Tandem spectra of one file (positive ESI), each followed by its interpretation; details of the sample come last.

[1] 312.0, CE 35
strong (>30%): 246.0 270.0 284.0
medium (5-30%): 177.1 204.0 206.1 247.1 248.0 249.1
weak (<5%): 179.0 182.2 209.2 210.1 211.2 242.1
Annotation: Reads as inorganic or metal-containing ion. A better scan would help confirm this. Elutes at 120 s.

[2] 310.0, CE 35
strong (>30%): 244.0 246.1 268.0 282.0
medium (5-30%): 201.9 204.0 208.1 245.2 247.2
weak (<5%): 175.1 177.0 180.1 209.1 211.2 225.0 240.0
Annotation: Reads as inorganic or metal-containing ion. A better scan would help confirm this. Elutes at 121 s.

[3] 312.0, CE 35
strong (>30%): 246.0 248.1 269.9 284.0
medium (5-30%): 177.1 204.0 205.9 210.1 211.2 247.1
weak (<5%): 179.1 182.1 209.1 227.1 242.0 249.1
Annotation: Reads as inorganic or metal-containing ion. A better scan would help confirm this. Elutes at 122 s.

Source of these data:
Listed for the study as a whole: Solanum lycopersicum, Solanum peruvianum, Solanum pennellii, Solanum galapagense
Acquired on: LTQ-FT (Thermo Fisher Scientific)
This injection: organism: Solanum habrochaites; tissue: fruit; cultivar: LA1777
Study: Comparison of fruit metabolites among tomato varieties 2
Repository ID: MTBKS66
